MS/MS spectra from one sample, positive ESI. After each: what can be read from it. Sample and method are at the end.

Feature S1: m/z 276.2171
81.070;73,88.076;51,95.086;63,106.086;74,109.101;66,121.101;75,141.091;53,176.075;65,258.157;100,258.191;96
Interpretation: Tentative composition C14H30NO4+. Another ion of the same compound would help confirm this. (p = 0.63). Retention time: 9.9 min.
Peak formulas, by exact mass: 81.070 = C6H9+; 88.076 = C4H10NO+; 95.086 = C7H11+; 106.086 = C4H12NO2+; 109.101 = C8H13+; 121.101 = C9H13+; 141.091 = C8H13O2+

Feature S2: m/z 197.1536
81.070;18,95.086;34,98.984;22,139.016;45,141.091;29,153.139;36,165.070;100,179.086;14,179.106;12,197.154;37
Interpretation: The ion is C12H21O2+. Much of the strong signal is not assigned to this ion. Retention time: 10.0 min.

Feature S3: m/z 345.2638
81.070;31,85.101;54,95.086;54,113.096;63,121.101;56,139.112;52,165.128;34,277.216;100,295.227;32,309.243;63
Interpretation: Tentatively the lipid FA 18:1;O3 methyl ester (C19H36O5, [M+H]+). (p = 0.54). Retention time: 10.2 min.
Peak formulas, by exact mass: 81.070 = C6H9+; 85.101 = C6H13+; 95.086 = C7H11+; 113.096 = C7H13O+; 121.101 = C9H13+; 139.112 = C9H15O+; 165.128 = C11H17O+; 277.216 = C18H29O2+ (loss of CH8O3); 295.227 = C18H31O3+ (loss of CH6O2); 309.243 = C19H33O3+ (loss of 2 H2O)

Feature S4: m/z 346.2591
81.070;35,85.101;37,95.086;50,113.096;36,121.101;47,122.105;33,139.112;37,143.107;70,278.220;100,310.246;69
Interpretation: C18H36NO5+; most likely C18H32O5 as [M+NH4]+. No structure assigned. This scan alone may not settle the call. (p = 0.90). Retention time: 10.1 min.
Peak formulas, by exact mass: 81.070 = C6H9+; 85.101 = C6H13+; 95.086 = C7H11+; 113.096 = C7H13O+; 121.101 = C9H13+; 139.112 = C9H15O+; 143.107 = C8H15O2+

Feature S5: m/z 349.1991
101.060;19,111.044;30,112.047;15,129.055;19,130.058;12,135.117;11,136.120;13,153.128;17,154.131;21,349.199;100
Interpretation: C18H30NaO5+; most likely C18H30O5 as [M+Na]+. No structure assigned. Another ion of the same compound would help confirm this. (p = 0.76). Retention time: 9.9 min.
Peak formulas, by exact mass: 101.060 = C5H9O2+; 111.044 = C6H7O2+; 129.055 = C6H9O3+; 135.117 = C10H15+; 153.128 = C10H17O+; 349.199 = C18H30NaO5+ precursor

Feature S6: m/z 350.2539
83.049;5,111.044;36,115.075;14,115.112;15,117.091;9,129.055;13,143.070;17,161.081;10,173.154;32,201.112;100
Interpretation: C17H36NO6+; most likely C17H32O6 as [M+NH4]+. No structure assigned. (p = 0.96). Retention time: 10.3 min.
Peak formulas, by exact mass: 83.049 = C5H7O+; 111.044 = C6H7O2+; 115.075 = C6H11O2+; 115.112 = C7H15O+; 117.091 = C6H13O2+; 129.055 = C6H9O3+; 143.070 = C7H11O3+; 161.081 = C7H13O4+; 173.154 = C10H21O2+

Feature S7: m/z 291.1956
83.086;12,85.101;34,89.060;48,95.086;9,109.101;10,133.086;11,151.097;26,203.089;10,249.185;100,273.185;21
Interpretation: C18H27O3+; most likely C18H26O3 as [M+H]+. No structure assigned. (p = 0.82). Retention time: 10.2 min.
Peak formulas, by exact mass: 83.086 = C6H11+; 85.101 = C6H13+; 95.086 = C7H11+; 109.101 = C8H13+; 249.185 = C16H25O2+ (loss of C2H2O); 273.185 = C18H25O2+ (loss of H2O)

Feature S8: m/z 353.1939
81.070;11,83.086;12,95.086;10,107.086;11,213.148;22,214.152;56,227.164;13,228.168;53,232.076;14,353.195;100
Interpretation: C17H30NaO6+; most likely C17H30O6 as [M+Na]+. No structure assigned. Another ion of the same compound would help confirm this. (p = 0.90). Retention time: 9.9 min.
Peak formulas, by exact mass: 81.070 = C6H9+; 83.086 = C6H11+; 95.086 = C7H11+; 107.086 = C8H11+; 213.148 = C12H21O3+; 227.164 = C13H23O3+; 353.195 = C17H30NaO6+ precursor

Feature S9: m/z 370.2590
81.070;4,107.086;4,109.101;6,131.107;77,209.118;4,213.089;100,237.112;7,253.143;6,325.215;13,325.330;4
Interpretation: Tentative composition C20H36NO5+. Retention time: 10.2 min.

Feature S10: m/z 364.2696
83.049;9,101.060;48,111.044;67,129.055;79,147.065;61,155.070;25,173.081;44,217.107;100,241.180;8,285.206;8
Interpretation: Tentative composition C18H38NO6+. (p = 0.54). Retention time: 10.2 min.
Peak formulas, by exact mass: 83.049 = C5H7O+; 101.060 = C5H9O2+; 111.044 = C6H7O2+; 129.055 = C6H9O3+; 147.065 = C6H11O4+; 155.070 = C8H11O3+; 173.081 = C8H13O4+; 285.206 = C16H29O4+ (loss of C2H9NO2)

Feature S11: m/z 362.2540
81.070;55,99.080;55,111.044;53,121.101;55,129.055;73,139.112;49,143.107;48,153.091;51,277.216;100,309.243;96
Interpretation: C18H36NO6+; most likely C18H32O6 as [M+NH4]+. No structure assigned. This scan alone may not settle the call. (p = 0.93). Retention time: 10.1 min.
Peak formulas, by exact mass: 81.070 = C6H9+; 99.080 = C6H11O+; 111.044 = C6H7O2+; 121.101 = C9H13+; 129.055 = C6H9O3+; 139.112 = C9H15O+; 143.107 = C8H15O2+; 153.091 = C9H13O2+

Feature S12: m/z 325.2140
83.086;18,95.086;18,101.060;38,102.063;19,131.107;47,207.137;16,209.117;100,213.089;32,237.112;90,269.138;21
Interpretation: Tentative composition C15H34O5P+. This scan alone may not settle the call. Retention time: 10.2 min.

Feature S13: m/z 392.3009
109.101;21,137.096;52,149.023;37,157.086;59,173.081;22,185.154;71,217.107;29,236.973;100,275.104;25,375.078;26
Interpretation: C20H42NO6+; most likely C20H38O6 as [M+NH4]+. No structure assigned. This scan alone may not settle the call. (p = 0.86). Retention time: 10.2 min.
Peak formulas, by exact mass: 109.101 = C8H13+; 137.096 = C9H13O+; 157.086 = C8H13O3+; 173.081 = C8H13O4+; 185.154 = C11H21O2+

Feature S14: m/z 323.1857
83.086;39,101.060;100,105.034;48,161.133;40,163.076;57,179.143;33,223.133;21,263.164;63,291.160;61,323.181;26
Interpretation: Tentative composition C18H27O5+. (p = 0.79). Retention time: 10.2 min.
Peak formulas, by exact mass: 83.086 = C6H11+; 101.060 = C5H9O2+; 105.034 = C7H5O+; 161.133 = C12H17+; 163.076 = C10H11O2+; 179.143 = C12H19O+; 223.133 = C13H19O3+; 263.164 = C16H23O3+ (loss of C2H4O2); 291.160 = C17H23O4+ (loss of CH4O)

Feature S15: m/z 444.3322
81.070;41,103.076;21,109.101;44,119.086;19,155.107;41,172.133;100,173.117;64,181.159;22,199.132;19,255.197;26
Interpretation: Tentative composition C24H46NO6+. (p = 0.71). Retention time: 10.3 min.
Peak formulas, by exact mass: 81.070 = C6H9+; 103.076 = C5H11O2+; 109.101 = C8H13+; 119.086 = C9H11+; 155.107 = C9H15O2+; 172.133 = C9H18NO2+; 173.117 = C9H17O3+; 181.159 = C12H21O+; 199.132 = C11H19O3+; 255.197 = C15H27O3+

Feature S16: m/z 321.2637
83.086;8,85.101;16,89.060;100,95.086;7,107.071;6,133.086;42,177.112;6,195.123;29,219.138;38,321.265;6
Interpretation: [M+H]+ of C17H36O5; a weak lead is 2-[2-[2-(2-nonoxyethoxy)ethoxy]ethoxy]ethanol, CCCCCCCCCOCCOCCOCCOCCO or something close to it. (p = 0.50). Retention time: 10.1 min.
Peak formulas, by exact mass: 83.086 = C6H11+; 85.101 = C6H13+; 95.086 = C7H11+; 107.071 = C4H11O3+; 195.123 = C8H19O5+; 321.265 = C17H37O5+ precursor
Chance of each structure for C17H36O5 [M+H]+: 2-[2-[2-(2-nonoxyethoxy)ethoxy]ethoxy]ethanol, CCCCCCCCCOCCOCCOCCOCCO (0.20); not listed (0.80)

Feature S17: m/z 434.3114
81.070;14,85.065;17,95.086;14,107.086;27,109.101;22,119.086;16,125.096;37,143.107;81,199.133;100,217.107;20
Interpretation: C22H44NO7+; most likely C22H40O7 as [M+NH4]+. No structure assigned. (p = 0.87). Retention time: 9.9 min.
Peak formulas, by exact mass: 81.070 = C6H9+; 85.065 = C5H9O+; 95.086 = C7H11+; 107.086 = C8H11+; 109.101 = C8H13+; 119.086 = C9H11+; 125.096 = C8H13O+; 143.107 = C8H15O2+; 199.133 = C11H19O3+; 217.107 = C10H17O5+

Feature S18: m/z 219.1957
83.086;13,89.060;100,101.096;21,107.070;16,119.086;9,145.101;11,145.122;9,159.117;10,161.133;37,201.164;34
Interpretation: [M+H]+ of C12H26O3; a weak lead is 1-[2-(2-butoxyethoxy)ethoxy]butane, CCCCOCCOCCOCCCC or something close to it. (p = 0.51). Retention time: 10.0 min.
Peak formulas, by exact mass: 83.086 = C6H11+; 101.096 = C6H13O+; 107.070 = C4H11O3+; 145.122 = C8H17O2+ (loss of C4H10O)

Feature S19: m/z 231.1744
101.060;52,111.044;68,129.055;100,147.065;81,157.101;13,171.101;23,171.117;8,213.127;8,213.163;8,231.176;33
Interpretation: Tentative composition C16H23O+. Much of the strong signal is not assigned to this ion. Retention time: 10.0 min.

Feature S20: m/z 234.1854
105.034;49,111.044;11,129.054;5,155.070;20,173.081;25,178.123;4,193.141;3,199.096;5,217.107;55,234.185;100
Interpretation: Tentative composition C15H24NO+. Retention time: 10.2 min.

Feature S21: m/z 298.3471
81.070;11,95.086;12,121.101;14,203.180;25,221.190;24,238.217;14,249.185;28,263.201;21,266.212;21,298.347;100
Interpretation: By mass alone: 95.086 C7H11+, 81.070 C6H9+. Retention time: 10.1 min.

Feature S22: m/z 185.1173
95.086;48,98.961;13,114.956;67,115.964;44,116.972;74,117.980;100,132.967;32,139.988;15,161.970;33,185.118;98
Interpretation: Tentative composition C10H17O3+. This scan alone may not settle the call. Much of the strong signal is not assigned to this ion. Retention time: 10.1 min.

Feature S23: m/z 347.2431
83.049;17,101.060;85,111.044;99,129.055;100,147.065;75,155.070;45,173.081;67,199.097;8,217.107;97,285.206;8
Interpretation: [M+H]+ of C18H34O6; a weak lead is 6-O-[2-(2-hydroxyethoxy)ethyl] 1-O-octyl hexanedioate, CCCCCCCCOC(=O)CCCCC(=O)OCCOCCO or something close to it. (p = 0.51). Retention time: 10.2 min.
Peak formulas, by exact mass: 83.049 = C5H7O+; 101.060 = C5H9O2+; 111.044 = C6H7O2+; 129.055 = C6H9O3+; 147.065 = C6H11O4+; 155.070 = C8H11O3+; 173.081 = C8H13O4+; 217.107 = C10H17O5+; 285.206 = C16H29O4+ (loss of C2H6O2)
Chance of each structure for C18H34O6 [M+H]+: 6-O-[2-(2-hydroxyethoxy)ethyl] 1-O-octyl hexanedioate, CCCCCCCCOC(=O)CCCCC(=O)OCCOCCO (0.27); not listed (0.73)

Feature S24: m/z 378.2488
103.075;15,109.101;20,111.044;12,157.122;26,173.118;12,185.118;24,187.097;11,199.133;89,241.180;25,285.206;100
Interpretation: C18H36NO7+; most likely C18H32O7 as [M+NH4]+. No structure assigned. (p = 0.86). Retention time: 10.3 min.
Peak formulas, by exact mass: 103.075 = C5H11O2+; 109.101 = C8H13+; 111.044 = C6H7O2+; 157.122 = C9H17O2+; 173.118 = C9H17O3+; 185.118 = C10H17O3+; 187.097 = C9H15O4+; 199.133 = C11H19O3+; 241.180 = C14H25O3+; 285.206 = C16H29O4+ (loss of C2H7NO3)

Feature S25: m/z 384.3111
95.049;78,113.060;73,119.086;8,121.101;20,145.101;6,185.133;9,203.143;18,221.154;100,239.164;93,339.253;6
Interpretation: Tentative composition C22H42NO4+. The call may need more than this one scan. (p = 0.63). Retention time: 10.2 min.
Peak formulas, by exact mass: 95.049 = C6H7O+; 113.060 = C6H9O2+; 119.086 = C9H11+; 121.101 = C9H13+; 145.101 = C11H13+; 185.133 = C14H17+; 203.143 = C14H19O+; 239.164 = C14H23O3+; 339.253 = C20H35O4+ (loss of C2H7N)

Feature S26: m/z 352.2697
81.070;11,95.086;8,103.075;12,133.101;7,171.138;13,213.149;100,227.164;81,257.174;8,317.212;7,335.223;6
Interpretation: By mass alone: 133.101 C10H13+, 103.075 C5H11O2+, 95.086 C7H11+, 81.070 C6H9+. Retention time: 9.9 min.

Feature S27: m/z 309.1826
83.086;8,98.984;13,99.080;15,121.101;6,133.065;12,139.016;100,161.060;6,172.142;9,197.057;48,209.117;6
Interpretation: Tentative composition C14H30O5P+. (p = 0.59). Retention time: 10.0 min.
Peak formulas, by exact mass: 83.086 = C6H11+; 98.984 = H4O4P+; 99.080 = C6H11O+; 121.101 = C9H13+; 133.065 = C9H9O+; 139.016 = C3H8O4P+; 197.057 = C6H14O5P+

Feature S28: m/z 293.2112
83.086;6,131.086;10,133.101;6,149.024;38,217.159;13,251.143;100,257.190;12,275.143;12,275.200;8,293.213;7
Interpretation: C18H29O3+; most likely C18H28O3 as [M+H]+. No structure assigned. Much of the strong signal is not assigned to this ion. Retention time: 10.0 min.

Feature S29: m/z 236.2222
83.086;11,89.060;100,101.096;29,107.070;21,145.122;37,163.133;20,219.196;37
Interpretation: Likely 1-[2-(2-butoxyethoxy)ethoxy]butane, CCCCOCCOCCOCCCC (C12H26O3, [M+NH4]+). Class: Organooxygen compounds. (p = 0.80). Retention time: 10.0 min.
Peak formulas, by exact mass: 83.086 = C6H11+; 101.096 = C6H13O+; 107.070 = C4H11O3+; 163.133 = C8H19O3+ (loss of C4H11N); 219.196 = C12H27O3+ (loss of NH3)
Chance of each structure for C12H26O3 [M+NH4]+: 1-[2-(2-butoxyethoxy)ethoxy]butane, CCCCOCCOCCOCCCC (0.80); not listed (0.20)

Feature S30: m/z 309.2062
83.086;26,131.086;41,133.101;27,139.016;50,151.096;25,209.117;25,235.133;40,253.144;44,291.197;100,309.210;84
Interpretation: Precursor loses C4H8 to 253.144. By mass alone: 133.101 C10H13+, 131.086 C10H11+, 83.086 C6H11+. Retention time: 10.2 min.

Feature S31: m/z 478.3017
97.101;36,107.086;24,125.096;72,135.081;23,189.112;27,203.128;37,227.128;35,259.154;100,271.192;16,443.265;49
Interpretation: Tentative composition C23H44NO9+. Retention time: 10.1 min.
Peak formulas, by exact mass: 97.101 = C7H13+; 107.086 = C8H11+; 125.096 = C8H13O+; 135.081 = C9H11O+; 189.112 = C9H17O4+; 203.128 = C10H19O4+; 227.128 = C12H19O4+; 259.154 = C13H23O5+; 443.265 = C23H39O8+ (loss of H2O + NH3)

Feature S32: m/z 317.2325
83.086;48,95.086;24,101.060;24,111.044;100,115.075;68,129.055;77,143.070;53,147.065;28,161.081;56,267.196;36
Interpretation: [M+H]+ of C17H32O5; a weak lead is 7-(10-hydroxydecoxy)-7-oxoheptanoic acid, O=C(O)CCCCCC(=O)OCCCCCCCCCCO or something close to it. (p = 0.52). Retention time: 9.9 min.
Peak formulas, by exact mass: 83.086 = C6H11+; 95.086 = C7H11+; 101.060 = C5H9O2+; 111.044 = C6H7O2+; 115.075 = C6H11O2+; 129.055 = C6H9O3+; 143.070 = C7H11O3+; 147.065 = C6H11O4+; 161.081 = C7H13O4+; 267.196 = C16H27O3+ (loss of CH6O2)
Chance of each structure for C17H32O5 [M+H]+: 7-(10-hydroxydecoxy)-7-oxoheptanoic acid, O=C(O)CCCCCC(=O)OCCCCCCCCCCO (0.21); not listed (0.79)

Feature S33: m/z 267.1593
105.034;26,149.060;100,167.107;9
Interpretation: Tentatively 2-(2-butoxyethoxy)ethyl benzoate, CCCCOCCOCCOC(=O)c1ccccc1 (C15H22O4, [M+H]+). Class: Benzene and substituted derivatives. (p = 0.69). Retention time: 10.1 min.
Peak formulas, by exact mass: 105.034 = C7H5O+; 149.060 = C9H9O2+; 167.107 = C10H15O2+
Chance of each structure for C15H22O4 [M+H]+: 2-(2-butoxyethoxy)ethyl benzoate, CCCCOCCOCCOC(=O)c1ccccc1 (0.69); not listed (0.31)

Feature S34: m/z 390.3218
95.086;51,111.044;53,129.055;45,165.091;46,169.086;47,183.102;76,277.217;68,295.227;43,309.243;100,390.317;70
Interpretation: Formula candidates: C21H44NO5+ (score 0.83, explains 96%). Under C21H44NO5+: assigned ions: 309.243 C19H33O3+, 295.227 C18H31O3+, 277.217 C18H29O2+, 183.102 C10H15O3+, 169.086 C9H13O3+, 165.091 C10H13O2+, 129.055 C6H9O3+, 111.044 C6H7O2+, 95.086 C7H11+. Retention time: 10.2 min.

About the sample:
Source given for the study: environmental samples
Instrument: Q Exactive
Setting: coral reef
Material: reef water dissolved organic matter
Study: Moorea2021 Diel PearlJam Recharge
Keywords: Coral reefs, DOM
